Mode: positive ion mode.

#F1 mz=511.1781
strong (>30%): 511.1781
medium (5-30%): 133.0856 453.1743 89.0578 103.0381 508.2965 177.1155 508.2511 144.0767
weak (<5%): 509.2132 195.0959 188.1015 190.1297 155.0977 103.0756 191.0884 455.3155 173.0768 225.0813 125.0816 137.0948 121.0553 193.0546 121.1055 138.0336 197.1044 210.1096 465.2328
Low-mass fragments fit 133.0856 C6H13O3+, 125.0816 C5H9N4+, 103.0756 C5H11O2+, 103.0381 C4H7O3+. Observed at 2.7 min.

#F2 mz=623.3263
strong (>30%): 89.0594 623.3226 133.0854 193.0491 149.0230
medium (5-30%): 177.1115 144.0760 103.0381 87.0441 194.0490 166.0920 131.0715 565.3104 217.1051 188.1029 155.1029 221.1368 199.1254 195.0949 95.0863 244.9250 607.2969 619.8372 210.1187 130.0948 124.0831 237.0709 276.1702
Low-mass fragments fit 144.0760 C5H10N3O2+, 103.0381 C4H7O3+, 89.0594 C4H9O2+, 87.0441 C4H7O2+. Observed at 2.7 min.

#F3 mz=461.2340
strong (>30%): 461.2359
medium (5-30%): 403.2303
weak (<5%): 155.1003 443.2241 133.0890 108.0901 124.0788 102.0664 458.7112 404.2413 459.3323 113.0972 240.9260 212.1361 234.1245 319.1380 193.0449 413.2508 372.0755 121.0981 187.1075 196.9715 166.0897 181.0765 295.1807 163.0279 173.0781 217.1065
Losses from the precursor: H2O to 443.2241. Observed at 2.8 min.

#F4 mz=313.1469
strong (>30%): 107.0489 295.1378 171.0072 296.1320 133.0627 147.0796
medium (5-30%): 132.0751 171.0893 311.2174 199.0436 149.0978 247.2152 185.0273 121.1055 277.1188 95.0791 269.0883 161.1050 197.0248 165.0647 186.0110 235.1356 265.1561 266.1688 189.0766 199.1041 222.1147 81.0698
Low-mass fragments fit 107.0489 C7H7O+, 81.0698 C6H9+. Observed at 2.8 min.

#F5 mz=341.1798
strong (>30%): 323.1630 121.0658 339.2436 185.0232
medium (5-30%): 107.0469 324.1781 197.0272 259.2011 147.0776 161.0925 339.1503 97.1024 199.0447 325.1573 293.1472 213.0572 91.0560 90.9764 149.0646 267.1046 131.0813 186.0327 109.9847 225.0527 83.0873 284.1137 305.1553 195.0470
Low-mass fragments fit 131.0813 C5H11N2O2+. Observed at 3.0 min.

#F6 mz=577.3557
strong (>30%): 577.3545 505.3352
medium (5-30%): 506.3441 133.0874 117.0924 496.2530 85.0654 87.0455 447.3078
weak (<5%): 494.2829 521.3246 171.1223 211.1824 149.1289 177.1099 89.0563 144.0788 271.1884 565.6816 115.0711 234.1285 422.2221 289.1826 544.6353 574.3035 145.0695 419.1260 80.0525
Low-mass fragments fit 85.0654 C5H9O+. Observed at 3.1 min.

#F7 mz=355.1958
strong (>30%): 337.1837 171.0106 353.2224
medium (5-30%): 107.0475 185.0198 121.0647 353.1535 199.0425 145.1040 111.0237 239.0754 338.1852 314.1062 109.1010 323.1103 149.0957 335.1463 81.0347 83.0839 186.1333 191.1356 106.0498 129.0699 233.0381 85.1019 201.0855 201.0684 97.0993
Losses from the precursor: H2O to 337.1837. Low-mass fragments fit 149.0957 C10H13O+, 129.0699 C10H9+, 121.0647 C8H9O+, 109.1010 C8H13+, 106.0498 C3H8NO3+. Observed at 3.1 min.

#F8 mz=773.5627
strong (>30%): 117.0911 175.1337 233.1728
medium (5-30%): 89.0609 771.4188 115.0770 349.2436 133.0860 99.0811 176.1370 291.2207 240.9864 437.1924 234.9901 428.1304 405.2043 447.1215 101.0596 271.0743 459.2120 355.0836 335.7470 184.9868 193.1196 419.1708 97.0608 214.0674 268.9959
Low-mass fragments fit 133.0860 C6H13O3+, 117.0911 C6H13O2+, 101.0596 C5H9O2+. Observed at 3.6 min.

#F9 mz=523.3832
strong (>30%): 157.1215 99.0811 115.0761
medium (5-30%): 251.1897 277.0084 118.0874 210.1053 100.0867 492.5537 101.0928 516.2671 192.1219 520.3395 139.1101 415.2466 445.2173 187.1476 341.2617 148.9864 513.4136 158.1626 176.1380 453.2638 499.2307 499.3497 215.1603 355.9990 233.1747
Tentatively PPG (9), CC(O)COC(C)COC(C)COC(C)COC(C)COC(C)COC(C)COC(C)COC(C)CO or a related isomer (C27H56O10, [M+H-H2O]+). Some main peaks are unassigned, so the spectrum may be mixed. Observed at 3.7 min.

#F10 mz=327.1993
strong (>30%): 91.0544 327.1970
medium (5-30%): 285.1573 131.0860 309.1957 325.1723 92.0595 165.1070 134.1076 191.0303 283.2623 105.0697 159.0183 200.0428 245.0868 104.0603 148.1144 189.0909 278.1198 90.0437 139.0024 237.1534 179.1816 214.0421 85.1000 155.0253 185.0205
Low-mass fragments fit 105.0697 C8H9+, 91.0544 C7H7+. Observed at 3.7 min.

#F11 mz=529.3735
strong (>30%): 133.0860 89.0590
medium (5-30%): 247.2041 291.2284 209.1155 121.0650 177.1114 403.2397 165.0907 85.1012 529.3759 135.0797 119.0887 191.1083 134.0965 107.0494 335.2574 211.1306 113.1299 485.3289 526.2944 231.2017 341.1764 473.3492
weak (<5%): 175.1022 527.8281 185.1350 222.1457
Ion C29H53O8+, likely [M+H]+ of C29H52O8; structure open. Class: Phenol ethers. Observed at 4.7 min.
Structure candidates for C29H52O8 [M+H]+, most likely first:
CCCCCCCCCc1ccc(OCCOCCOCCOCCOCCOCCOCCO)cc1, p=0.38
CC(C)CCCCCCc1ccc(OCCOCCOCCOCCOCCOCCOCCO)cc1, p=0.09
CCCCCCC(C)(C)c1ccc(OCCOCCOCCOCCOCCOCCOCCO)cc1, p=0.05
none of these, p=0.48
Peak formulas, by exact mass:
m/z 529.3759 precursor
m/z 335.2574 C21H35O3+ (loss of C8H18O5)
m/z 247.2041 C17H27O+
m/z 209.1155 C12H17O3+
m/z 165.0907 C10H13O2+
m/z 135.0797 C9H11O+
m/z 121.0650 C8H9O+
m/z 107.0494 C7H7O+
m/z 85.1012 C6H13+

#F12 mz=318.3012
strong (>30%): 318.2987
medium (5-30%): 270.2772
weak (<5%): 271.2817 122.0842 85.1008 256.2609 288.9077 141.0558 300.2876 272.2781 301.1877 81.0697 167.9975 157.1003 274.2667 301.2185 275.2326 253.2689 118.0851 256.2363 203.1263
Best ion formula, uncertain: C18H40NO3+. Observed at 4.7 min.

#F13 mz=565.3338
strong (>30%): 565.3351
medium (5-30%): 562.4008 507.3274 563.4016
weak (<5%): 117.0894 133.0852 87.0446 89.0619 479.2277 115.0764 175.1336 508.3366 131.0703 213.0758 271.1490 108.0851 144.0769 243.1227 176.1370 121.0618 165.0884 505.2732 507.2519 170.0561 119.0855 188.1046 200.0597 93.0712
Low-mass fragments fit 131.0703 C6H11O3+, 119.0855 C9H11+, 87.0446 C4H7O2+. Observed at 4.7 min.

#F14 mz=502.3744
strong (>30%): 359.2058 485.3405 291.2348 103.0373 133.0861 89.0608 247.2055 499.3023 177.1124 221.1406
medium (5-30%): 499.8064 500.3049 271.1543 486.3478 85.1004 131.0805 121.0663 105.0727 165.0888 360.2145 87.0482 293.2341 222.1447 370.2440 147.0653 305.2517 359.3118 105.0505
Best ion formula, uncertain: C27H52NO7+. Observed at 4.7 min.

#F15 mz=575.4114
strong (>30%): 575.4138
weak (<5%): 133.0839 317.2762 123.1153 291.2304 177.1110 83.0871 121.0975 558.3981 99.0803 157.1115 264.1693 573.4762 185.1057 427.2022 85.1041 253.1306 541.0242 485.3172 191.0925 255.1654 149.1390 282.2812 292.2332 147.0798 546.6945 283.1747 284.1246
Best ion formula, uncertain: C29H60NaO9+. This ion alone may not settle the call. Observed at 5.1 min.

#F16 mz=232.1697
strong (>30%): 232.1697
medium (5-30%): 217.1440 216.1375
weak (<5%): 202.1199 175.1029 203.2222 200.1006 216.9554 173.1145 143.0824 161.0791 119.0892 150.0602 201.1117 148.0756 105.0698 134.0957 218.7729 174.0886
Best ion formula, uncertain: C15H22NO+. Observed at 5.2 min.

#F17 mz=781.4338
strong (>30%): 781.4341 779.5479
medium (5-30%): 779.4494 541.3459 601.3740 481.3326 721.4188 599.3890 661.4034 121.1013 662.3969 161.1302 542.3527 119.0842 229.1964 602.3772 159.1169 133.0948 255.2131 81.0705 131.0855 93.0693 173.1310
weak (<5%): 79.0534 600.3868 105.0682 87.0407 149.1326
Low-mass fragments fit 159.1169 C12H15+, 149.1326 C11H17+, 131.0855 C10H11+, 121.1013 C9H13+, 93.0693 C7H9+, 81.0705 C6H9+, 79.0534 C6H7+. Observed at 5.3 min.

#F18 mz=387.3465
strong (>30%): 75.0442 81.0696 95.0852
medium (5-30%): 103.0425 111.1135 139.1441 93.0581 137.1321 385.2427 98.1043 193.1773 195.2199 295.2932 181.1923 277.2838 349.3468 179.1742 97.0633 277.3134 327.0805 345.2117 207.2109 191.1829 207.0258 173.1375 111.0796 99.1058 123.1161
Best ion formula, uncertain: C23H47O4+. Some main peaks are unassigned, so the spectrum may be mixed. Observed at 5.4 min.

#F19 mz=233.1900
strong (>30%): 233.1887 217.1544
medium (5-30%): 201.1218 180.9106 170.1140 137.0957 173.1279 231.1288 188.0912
The ion is C16H25O+. This scan alone may not settle the call. Observed at 5.5 min.

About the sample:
Species: Homo sapiens
Instrument: maXis
Material: feces (swab extract)
Extract: 90% ethanol
Method: RP C18 LC-MS/MS positive, maXis qTOF
Dataset: AMG 500 antibiotics 09222016
